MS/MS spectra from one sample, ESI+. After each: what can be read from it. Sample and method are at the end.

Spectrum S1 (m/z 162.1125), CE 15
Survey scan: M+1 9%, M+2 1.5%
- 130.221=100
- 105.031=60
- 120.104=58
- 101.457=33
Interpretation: The ion is C7H16NO3+. This scan alone may not settle the call. Some main peaks are unassigned, so the spectrum may be mixed. tR 11.5 min.

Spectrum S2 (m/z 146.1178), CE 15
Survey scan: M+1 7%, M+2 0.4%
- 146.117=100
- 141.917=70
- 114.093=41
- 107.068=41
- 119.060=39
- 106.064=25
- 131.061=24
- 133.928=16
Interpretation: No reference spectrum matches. No confident formula. Precursor loses CH4O to 114.093. By mass alone: 114.093 C6H12NO+. tR 10.2 min.

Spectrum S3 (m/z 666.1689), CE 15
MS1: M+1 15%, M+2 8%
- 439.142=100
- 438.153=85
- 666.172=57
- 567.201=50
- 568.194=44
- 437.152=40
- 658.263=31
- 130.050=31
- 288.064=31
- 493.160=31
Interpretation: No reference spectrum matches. No confident formula. Precursor loses H3PO4 to 568.194. By mass alone: 130.050 C5H8NO3+. tR 12.0 min.

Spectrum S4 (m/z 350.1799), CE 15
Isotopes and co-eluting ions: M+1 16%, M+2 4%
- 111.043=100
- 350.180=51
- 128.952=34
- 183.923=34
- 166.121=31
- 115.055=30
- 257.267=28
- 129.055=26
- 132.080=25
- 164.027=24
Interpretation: Best ion formula, uncertain: C15H28NO8+. This scan alone may not settle the call. tR 11.0 min.

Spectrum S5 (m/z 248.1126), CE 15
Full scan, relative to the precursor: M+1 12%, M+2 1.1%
- 144.101=100 = C7H14NO2+ (C3H4O4 lost)
- 202.087=18
- 248.116=18 = C10H18NO6+ precursor
- 192.982=14
- 225.046=12
- 224.173=12
- 120.976=11
- 153.137=11
- 178.132=11
- 142.109=10
Interpretation: Best ion formula, uncertain: C10H18NO6+. (p = 0.60). tR 10.3 min.
Ranked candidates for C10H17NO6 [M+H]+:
  Malonylcarnitine, C[N+](C)(C)CC(CC(=O)[O-])OC(=O)CC(=O)O, p=20%
  not listed, p=80%

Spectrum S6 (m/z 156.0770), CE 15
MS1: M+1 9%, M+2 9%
- 110.072=100 = C5H8N3+ histidine immonium
- 111.066=7
- 110.143=5
- 139.033=4
- 111.060=4
- 111.071=3
- 137.990=3
Interpretation: Likely histidine, NC(Cc1c[nH]cn1)C(=O)O (C6H9N3O2, [M+H]+). Class: Carboxylic acids and derivatives. This scan alone may not settle the call. (p = 0.84). tR 10.4 min.
Ranked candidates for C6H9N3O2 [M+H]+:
  histidine, NC(Cc1c[nH]cn1)C(=O)O, p=84%
  not listed, p=16%

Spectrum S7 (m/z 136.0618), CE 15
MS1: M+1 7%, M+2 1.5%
- 120.043=100 = C5H4N4+•
- 119.036=77 = C5H3N4+ (NH3 lost)
Interpretation: The ion is C5H6N5+. May be an in-source fragment. (p = 0.97). tR 11.1 min.

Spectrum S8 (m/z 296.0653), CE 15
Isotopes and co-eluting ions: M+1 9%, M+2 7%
- 104.108=100 = C5H14NO+ (C3H6KO5P lost)
- 248.986=26
- 233.160=21
- 166.068=16
- 205.019=15
- 265.024=14 = C7H15KO6P+ (CH5N lost)
- 125.003=14
- 267.031=14
- 108.058=11
- 181.925=11
Interpretation: Tentatively Glycero-3-phosphocholine, C[N+](C)(C)CCOP(=O)([O-])OCC(O)CO (C8H20NO6P, [M+K]+). This ion alone may not settle the call. (p = 0.57). tR 10.7 min.

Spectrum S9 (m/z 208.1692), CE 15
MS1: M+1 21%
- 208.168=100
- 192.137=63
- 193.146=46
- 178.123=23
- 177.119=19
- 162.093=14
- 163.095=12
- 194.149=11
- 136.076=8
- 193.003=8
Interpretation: Best ion formula, uncertain: C13H22NO+. This scan alone may not settle the call. tR 10.0 min.

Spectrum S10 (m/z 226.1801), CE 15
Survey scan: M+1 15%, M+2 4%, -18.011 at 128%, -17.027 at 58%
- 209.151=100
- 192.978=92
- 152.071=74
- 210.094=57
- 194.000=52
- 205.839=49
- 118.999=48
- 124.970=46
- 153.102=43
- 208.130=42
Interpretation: Best ion formula, uncertain: C13H24NO2+. Some main peaks are unassigned, so the spectrum may be mixed. tR 12.1 min.

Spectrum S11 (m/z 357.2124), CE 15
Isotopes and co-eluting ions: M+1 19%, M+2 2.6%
- 357.213=100 = C16H29N4O5+ precursor
- 229.156=38 = C11H21N2O3+ (C5H8N2O2 lost)
- 340.186=29 = C16H26N3O5+ (NH3 lost)
- 229.150=29
- 152.071=21 = C8H10NO2+
- 341.020=20
- 179.080=18
- 324.990=18
- 130.051=17
- 104.107=16 = C5H14NO+
Interpretation: Best ion formula, uncertain: C16H29N4O5+. This scan alone may not settle the call. (p = 0.78). tR 10.9 min.

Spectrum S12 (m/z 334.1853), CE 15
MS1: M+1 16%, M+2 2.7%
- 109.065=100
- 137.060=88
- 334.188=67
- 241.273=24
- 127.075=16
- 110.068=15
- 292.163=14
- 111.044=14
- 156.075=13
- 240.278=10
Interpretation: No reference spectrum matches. Candidate ion formulas, none certain: C15H28NO7+, score 0.35. tR 10.3 min.

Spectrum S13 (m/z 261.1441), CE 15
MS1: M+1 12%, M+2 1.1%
- 215.139=100 = C10H19N2O3+ (CH2O2 lost)
- 261.144=44 = C11H21N2O5+ precursor
- 216.143=11
- 100.075=6 = C5H10NO+ (C6H11NO4 lost)
- 138.054=4 = C7H8NO2+ (C4H13NO3 lost)
- 216.132=2
- 117.100=1
- 155.117=1
- 118.086=1
Interpretation: C11H21N2O5+; most likely C11H20N2O5 as [M+H]+. No structure assigned. Class: Carboxylic acids and derivatives. (p = 0.76). tR 11.0 min.

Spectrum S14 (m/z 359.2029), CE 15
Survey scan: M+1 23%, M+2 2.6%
- 359.202=100 = C14H27N6O5+ precursor
- 158.094=62
- 175.119=62 = C6H15N4O2+ (C8H12N2O3 lost)
- 116.071=37 = C5H10NO2+
- 112.087=26 = C5H10N3+
- 115.088=19 = C5H11N2O+
- 114.066=19 = C4H8N3O+
- 268.299=17
- 229.133=15 = C12H15N5+•
- 154.168=13
Interpretation: C14H27N6O5+; most likely C14H26N6O5 as [M+H]+. No structure assigned. (p = 0.86). tR 10.2 min.

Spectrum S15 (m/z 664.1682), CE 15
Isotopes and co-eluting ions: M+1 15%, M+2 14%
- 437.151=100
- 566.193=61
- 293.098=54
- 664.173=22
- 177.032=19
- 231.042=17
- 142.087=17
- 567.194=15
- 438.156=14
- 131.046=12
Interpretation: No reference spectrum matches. No confident formula. Precursor loses H3PO4 to 566.193. By mass alone: 142.087 C7H12NO2+. tR 11.9 min.

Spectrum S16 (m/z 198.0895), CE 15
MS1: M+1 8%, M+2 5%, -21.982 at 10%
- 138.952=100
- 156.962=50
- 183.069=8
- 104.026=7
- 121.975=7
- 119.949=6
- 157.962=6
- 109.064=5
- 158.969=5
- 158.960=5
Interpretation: Reads as inorganic or metal-containing ion. (p = 0.80). tR 11.3 min.

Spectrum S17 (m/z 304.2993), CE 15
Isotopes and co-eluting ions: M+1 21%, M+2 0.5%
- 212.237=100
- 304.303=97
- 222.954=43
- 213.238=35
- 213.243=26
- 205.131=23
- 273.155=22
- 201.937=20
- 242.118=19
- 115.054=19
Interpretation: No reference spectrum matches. No confident formula. tR 10.3 min.

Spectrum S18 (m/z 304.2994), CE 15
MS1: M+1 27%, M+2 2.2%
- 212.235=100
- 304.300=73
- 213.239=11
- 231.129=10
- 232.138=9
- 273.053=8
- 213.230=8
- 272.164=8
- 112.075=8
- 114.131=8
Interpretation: Best ion formula, uncertain: C21H38N+. Some main peaks are unassigned, so the spectrum may be mixed. tR 9.8 min.

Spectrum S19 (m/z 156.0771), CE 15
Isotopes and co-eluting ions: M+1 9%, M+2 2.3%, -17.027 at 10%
- 110.071=100 = C5H8N3+ (CH2O2 lost)
- 111.074=17
- 138.951=12
- 109.803=8
Interpretation: Best ion formula, uncertain: C6H10N3O2+. (p = 0.64). tR 11.2 min.
Ranked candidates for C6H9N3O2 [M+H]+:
  histidine, NC(Cc1c[nH]cn1)C(=O)O, p=37%
  not listed, p=63%

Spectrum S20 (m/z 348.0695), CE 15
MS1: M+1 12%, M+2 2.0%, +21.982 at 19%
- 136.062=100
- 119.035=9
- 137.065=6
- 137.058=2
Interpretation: [M+H]+ of C10H14N5O7P; probably adenosine 5'-monophosphate, Nc1ncnc2c1ncn2C1OC(COP(=O)(O)O)C(O)C1O or a near isomer. (p = 0.84). tR 11.1 min.
Ranked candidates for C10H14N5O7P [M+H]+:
  adenosine 5'-monophosphate, Nc1ncnc2c1ncn2C1OC(COP(=O)(O)O)C(O)C1O, p=30%
  3'-AMP, Nc1ncnc2c1ncn2C1OC(CO)C(OP(=O)(O)O)C1O, p=5%
  2'-Adenylic acid, Nc1ncnc2c1ncn2C1OC(CO)C(O)C1OP(=O)(O)O, p=4%
  not listed, p=61%

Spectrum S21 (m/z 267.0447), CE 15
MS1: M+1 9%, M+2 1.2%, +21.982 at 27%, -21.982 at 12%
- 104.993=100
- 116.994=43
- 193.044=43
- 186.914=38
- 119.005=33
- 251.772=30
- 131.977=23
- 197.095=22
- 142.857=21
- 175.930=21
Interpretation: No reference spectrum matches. No confident formula. Precursor loses C6H10O5 to 104.993. tR 10.7 min.

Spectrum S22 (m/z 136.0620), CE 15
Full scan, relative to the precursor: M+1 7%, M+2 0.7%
- 136.065=100
- 136.060=50
- 119.035=43 = C5H3N4+ (NH3 lost)
- 108.081=41
Interpretation: The ion is C5H6N5+. This scan alone may not settle the call. (p = 0.98). tR 10.1 min.

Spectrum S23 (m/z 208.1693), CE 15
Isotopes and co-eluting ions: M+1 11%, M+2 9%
- 192.138=100 = C12H18NO+ (CH4 lost)
- 193.145=72 = C12H19NO+•
- 208.169=70 = C13H22NO+ precursor
- 176.107=49
- 178.123=46 = C11H16NO+ (C2H6 lost)
- 149.082=17
- 165.117=13
- 140.968=12
- 107.061=10
- 123.067=10
Interpretation: Best ion formula, uncertain: C13H22NO+. This scan alone may not settle the call. (p = 0.79). tR 11.8 min.

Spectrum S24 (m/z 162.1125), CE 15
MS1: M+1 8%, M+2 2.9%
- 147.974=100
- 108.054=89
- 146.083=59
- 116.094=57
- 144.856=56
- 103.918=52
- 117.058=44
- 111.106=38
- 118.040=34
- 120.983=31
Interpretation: Best ion formula, uncertain: C7H16NO3+. This scan alone may not settle the call. Some main peaks are unassigned, so the spectrum may be mixed. tR 10.9 min.

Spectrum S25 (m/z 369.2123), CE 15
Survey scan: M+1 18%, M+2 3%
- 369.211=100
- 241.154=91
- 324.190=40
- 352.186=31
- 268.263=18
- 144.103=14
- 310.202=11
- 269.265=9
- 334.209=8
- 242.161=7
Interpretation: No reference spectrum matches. Candidate ion formulas, none certain: C17H29N4O5+, score 0.42. Precursor loses NH3 to 352.186. tR 10.9 min.

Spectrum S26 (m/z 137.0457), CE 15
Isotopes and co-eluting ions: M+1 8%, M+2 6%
- 137.047=100 = C5H5N4O+ precursor
- 119.035=72 = C5H3N4+ (H2O lost)
- 110.074=17
- 111.030=13
Interpretation: C5H5N4O+; most likely C5H4N4O as [M+H]+. No structure assigned. (p = 0.83). tR 9.5 min.
Ranked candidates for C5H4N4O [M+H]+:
  Allopurinol, Oc1ncnc2n[nH]cc12, p=34%
  3-hydroxyimidazo[4,5-b]pyrazine, On1cnc2nccnc21, p=4%
  1-hydroxypyrazolo[3,4-d]pyridazine, On1ncc2cnncc21, p=3%
  not listed, p=59%

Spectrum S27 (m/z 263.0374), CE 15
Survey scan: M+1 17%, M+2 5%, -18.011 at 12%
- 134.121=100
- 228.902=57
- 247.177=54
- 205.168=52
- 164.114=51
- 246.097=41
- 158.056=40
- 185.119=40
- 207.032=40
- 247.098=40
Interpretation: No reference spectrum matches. No confident formula. tR 11.6 min.

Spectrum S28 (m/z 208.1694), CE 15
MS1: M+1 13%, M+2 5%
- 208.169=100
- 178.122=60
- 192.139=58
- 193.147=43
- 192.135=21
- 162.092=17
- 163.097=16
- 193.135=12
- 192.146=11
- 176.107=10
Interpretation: Best ion formula, uncertain: C13H22NO+. This scan alone may not settle the call. tR 10.4 min.

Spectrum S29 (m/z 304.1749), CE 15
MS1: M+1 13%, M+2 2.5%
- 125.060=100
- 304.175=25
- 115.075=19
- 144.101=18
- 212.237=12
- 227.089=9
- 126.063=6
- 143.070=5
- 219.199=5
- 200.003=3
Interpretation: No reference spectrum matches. Candidate ion formulas, none certain: C14H26NO6+, score 0.60. Assuming C14H26NO6+: assigned ions: 144.101 C7H14NO2+, 143.070 C7H11O3+, 125.060 C7H9O2+, 115.075 C6H11O2+. tR 10.0 min.

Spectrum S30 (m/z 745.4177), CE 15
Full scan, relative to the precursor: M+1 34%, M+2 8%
- 745.416=100 = C31H57N10O11+ precursor
- 253.165=4
- 399.235=3
- 571.349=3
- 400.236=3
- 599.346=2
- 510.783=2
- 617.361=2
- 728.397=2 = C31H54N9O11+ (NH3 lost)
- 211.159=2
Interpretation: C31H57N10O11+; most likely C31H56N10O11 as [M+H]+. No structure assigned. This scan alone may not settle the call. (p = 0.74). tR 10.1 min.

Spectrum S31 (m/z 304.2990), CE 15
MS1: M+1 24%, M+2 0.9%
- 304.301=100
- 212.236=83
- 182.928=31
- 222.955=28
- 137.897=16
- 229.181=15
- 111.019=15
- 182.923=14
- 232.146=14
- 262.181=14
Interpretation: Tentatively Benzododecinium, CCCCCCCCCCCC[N+](C)(C)Cc1ccccc1 or a related isomer (C21H38N, [M]+). Some main peaks are unassigned, so the spectrum may be mixed. tR 11.8 min.

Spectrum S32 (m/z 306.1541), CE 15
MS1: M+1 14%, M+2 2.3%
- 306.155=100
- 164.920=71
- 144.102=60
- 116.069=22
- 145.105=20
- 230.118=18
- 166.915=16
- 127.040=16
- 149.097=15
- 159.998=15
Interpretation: The ion is C13H24NO7+. This scan alone may not settle the call. tR 10.9 min.

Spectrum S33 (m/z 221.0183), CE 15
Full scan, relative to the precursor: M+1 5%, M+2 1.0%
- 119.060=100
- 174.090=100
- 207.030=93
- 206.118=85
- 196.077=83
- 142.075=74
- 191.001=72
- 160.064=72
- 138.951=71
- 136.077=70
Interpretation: The ion is C5H11NaO6P+. May be an in-source fragment. Some main peaks are unassigned, so the spectrum may be mixed. tR 10.9 min.

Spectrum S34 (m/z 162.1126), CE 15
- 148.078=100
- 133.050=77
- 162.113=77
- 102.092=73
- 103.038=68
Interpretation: The ion is C7H16NO3+. tR 11.8 min.

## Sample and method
Acquired on: Waters SYNAPT G2-S
